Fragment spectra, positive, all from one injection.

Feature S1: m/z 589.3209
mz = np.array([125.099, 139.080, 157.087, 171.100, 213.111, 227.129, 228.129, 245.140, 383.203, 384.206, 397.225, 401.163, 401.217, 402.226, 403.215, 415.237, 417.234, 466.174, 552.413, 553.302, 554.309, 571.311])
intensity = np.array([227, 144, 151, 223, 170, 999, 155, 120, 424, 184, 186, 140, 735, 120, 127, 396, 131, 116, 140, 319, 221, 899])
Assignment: Ion formula C29H49O12+; adduct and structure open. This scan alone may not settle the call. Observed at 294 s.

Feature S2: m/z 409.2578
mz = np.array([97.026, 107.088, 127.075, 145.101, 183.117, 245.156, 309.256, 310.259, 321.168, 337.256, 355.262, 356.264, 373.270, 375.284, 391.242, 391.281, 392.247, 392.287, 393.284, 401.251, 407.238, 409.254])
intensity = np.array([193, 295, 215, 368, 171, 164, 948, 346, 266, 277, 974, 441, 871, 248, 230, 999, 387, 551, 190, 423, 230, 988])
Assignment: Small ions: 145.101 C11H13+. Formula: undetermined. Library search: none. Observed at 294 s.

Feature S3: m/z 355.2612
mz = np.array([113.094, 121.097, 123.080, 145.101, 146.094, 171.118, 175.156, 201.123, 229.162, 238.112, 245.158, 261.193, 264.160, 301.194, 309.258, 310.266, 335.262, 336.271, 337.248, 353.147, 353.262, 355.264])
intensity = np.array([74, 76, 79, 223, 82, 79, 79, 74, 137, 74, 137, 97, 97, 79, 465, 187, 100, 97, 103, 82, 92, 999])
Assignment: Ion formula C24H35O2+; adduct and structure open. This scan alone may not settle the call. Observed at 297 s.

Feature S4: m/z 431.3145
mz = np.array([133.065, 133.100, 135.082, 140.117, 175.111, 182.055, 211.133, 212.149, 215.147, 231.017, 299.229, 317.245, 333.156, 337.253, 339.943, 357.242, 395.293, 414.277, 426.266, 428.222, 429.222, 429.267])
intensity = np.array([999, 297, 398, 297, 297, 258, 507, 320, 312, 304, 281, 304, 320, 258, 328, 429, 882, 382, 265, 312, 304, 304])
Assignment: Tentative composition C27H43O4+. Much of the strong signal is not assigned to this ion. Observed at 301 s.

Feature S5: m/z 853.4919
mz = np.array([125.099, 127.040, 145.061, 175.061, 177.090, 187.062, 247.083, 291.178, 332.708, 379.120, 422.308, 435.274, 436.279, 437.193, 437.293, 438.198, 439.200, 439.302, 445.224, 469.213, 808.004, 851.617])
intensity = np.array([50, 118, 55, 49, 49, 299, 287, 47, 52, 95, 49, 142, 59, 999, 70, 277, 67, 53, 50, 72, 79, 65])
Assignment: Tentative composition C45H73O15+. This scan alone may not settle the call. Observed at 301 s.

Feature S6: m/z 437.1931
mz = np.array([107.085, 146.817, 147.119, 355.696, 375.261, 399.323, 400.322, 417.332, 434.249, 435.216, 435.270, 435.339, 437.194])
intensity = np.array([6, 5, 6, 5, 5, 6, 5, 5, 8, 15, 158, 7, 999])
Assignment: Tentative composition C24H30NaO6+. This scan alone may not settle the call. Observed at 302 s.

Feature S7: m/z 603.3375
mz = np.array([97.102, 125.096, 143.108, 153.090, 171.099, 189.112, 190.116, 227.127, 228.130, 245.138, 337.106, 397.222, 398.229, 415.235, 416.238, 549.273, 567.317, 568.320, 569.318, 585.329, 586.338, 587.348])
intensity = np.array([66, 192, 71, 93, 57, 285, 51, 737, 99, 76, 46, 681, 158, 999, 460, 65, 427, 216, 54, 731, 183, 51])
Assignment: Ion formula C30H51O12+; adduct and structure open. This scan alone may not settle the call. Observed at 304 s.

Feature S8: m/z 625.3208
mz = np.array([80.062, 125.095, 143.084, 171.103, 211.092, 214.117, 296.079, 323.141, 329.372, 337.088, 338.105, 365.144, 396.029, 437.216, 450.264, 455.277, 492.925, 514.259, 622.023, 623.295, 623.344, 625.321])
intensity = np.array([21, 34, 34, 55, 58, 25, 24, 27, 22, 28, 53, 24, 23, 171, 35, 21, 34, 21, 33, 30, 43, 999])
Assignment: Tentative composition C30H50NaO12+. This scan alone may not settle the call. Observed at 305 s.

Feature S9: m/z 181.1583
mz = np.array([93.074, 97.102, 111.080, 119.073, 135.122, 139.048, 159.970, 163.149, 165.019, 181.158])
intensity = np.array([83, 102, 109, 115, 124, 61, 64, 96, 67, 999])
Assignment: Tentative composition C12H21O+. Observed at 308 s.

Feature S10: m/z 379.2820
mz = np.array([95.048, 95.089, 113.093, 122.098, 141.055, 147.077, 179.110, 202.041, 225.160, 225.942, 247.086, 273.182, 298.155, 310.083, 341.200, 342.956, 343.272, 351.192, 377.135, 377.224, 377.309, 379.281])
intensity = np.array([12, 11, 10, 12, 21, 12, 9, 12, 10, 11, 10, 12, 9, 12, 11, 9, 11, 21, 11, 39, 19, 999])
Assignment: Small ions: 147.077 C5H11N2O3+, 141.055 C7H9O3+. Formula: undetermined. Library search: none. Observed at 310 s.

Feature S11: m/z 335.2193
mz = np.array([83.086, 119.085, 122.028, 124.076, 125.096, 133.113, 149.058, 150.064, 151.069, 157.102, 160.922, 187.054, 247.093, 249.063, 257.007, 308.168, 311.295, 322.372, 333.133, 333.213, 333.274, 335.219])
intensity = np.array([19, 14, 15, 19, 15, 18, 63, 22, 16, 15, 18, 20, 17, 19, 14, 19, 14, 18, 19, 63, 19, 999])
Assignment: Tentative composition C18H32NaO4+. Observed at 310 s.

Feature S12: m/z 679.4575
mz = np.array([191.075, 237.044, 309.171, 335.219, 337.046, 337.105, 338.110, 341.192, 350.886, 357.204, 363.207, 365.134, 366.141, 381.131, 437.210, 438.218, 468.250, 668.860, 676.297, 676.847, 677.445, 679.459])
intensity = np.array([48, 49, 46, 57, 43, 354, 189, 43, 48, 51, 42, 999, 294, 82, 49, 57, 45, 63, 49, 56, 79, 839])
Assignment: Tentative composition C33H68NaO12+. Another ion of the same compound would help confirm this. Observed at 313 s.

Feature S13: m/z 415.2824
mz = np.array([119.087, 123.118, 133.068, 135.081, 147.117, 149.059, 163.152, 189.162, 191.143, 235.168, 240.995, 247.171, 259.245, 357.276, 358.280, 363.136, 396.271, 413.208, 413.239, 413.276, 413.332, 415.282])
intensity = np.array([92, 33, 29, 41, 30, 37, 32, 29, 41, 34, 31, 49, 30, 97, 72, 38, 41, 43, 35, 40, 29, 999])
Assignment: Likely formula C24H40O4 ([M+Na]+, ion C24H40NaO4+). Observed at 314 s.

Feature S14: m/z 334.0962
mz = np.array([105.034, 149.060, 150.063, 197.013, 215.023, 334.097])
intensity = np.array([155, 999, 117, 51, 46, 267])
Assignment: Formula: undetermined. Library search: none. Observed at 316 s.

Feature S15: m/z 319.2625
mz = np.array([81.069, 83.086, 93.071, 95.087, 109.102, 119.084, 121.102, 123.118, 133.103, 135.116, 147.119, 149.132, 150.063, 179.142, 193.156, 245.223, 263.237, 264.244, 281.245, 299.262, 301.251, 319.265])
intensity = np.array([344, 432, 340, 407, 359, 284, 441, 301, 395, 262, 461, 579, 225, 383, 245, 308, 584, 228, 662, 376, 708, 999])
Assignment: Ion formula C21H35O2+; adduct and structure open. Observed at 320 s.

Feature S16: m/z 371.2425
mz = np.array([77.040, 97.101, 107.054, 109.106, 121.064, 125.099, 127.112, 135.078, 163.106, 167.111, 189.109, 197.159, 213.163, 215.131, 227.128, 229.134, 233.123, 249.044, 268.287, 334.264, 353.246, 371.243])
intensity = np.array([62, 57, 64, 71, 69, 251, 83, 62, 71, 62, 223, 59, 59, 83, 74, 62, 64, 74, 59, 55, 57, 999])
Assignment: Tentative composition C20H35O6+. This scan alone may not settle the call. Observed at 323 s.

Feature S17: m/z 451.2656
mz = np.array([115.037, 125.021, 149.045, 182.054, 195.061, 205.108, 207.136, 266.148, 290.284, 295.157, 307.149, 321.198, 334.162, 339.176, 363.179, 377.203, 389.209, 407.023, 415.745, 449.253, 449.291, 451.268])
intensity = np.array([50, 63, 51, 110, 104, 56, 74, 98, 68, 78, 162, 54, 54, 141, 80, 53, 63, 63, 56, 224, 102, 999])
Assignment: Small ions: 149.045 C6H5N4O+. Formula: undetermined. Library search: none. Observed at 323 s.

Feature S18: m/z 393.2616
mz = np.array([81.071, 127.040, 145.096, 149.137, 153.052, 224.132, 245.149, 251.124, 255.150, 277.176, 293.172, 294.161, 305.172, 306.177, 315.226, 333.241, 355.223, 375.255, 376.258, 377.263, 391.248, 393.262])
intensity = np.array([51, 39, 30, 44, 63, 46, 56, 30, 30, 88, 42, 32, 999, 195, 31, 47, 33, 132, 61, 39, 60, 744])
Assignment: Tentative composition C21H38NaO5+. Estimated probability 0.60. Observed at 326 s.
Assigned peaks: 393.262: C21H38NaO5+ precursor; 305.172: C16H26NaO4+ (loss of C5H12O); 293.172: C15H26NaO4+; 277.176: C15H26NaO3+; 153.052: C6H10NaO3+

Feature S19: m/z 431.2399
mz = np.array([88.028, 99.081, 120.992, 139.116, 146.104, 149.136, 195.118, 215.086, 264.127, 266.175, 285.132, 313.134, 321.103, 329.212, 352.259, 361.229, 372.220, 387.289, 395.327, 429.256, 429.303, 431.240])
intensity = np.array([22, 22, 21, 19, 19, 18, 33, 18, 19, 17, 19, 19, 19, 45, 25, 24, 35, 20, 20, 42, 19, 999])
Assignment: Tentative composition C23H36NaO6+. Observed at 328 s.

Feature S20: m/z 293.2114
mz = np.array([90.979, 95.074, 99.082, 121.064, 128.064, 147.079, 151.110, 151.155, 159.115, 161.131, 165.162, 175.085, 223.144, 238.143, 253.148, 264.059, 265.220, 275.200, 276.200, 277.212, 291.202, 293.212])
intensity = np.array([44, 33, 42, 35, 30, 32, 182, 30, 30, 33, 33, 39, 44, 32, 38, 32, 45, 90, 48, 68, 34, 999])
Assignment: Ion formula C18H29O3+; adduct and structure open. This scan alone may not settle the call. Observed at 329 s.

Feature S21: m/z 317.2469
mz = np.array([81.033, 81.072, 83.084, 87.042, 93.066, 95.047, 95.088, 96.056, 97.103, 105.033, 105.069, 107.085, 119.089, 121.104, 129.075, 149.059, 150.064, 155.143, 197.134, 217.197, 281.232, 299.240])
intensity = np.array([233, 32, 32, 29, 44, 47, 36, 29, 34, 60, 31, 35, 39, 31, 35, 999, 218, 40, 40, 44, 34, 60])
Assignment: Ion formula C21H33O2+; adduct and structure open. This scan alone may not settle the call. Estimated probability 0.95. Observed at 334 s.
Assigned peaks: 155.143: C10H19O+; 149.059: C9H9O2+; 105.033: C7H5O+; 81.033: C5H5O+

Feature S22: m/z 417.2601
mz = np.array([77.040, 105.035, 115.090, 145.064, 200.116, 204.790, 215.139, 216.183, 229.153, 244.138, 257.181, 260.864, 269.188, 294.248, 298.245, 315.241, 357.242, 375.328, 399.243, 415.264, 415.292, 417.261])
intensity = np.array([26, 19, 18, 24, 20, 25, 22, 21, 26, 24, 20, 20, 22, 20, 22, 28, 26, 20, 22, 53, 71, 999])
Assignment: Tentative composition C23H38NaO5+. This scan alone may not settle the call. Observed at 337 s.

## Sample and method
Organism: Homo sapiens
Instrument: maXis
Study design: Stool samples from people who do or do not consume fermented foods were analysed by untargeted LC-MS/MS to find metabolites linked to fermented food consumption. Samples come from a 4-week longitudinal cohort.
Sample: material: feces
Title: Danone fermentation study
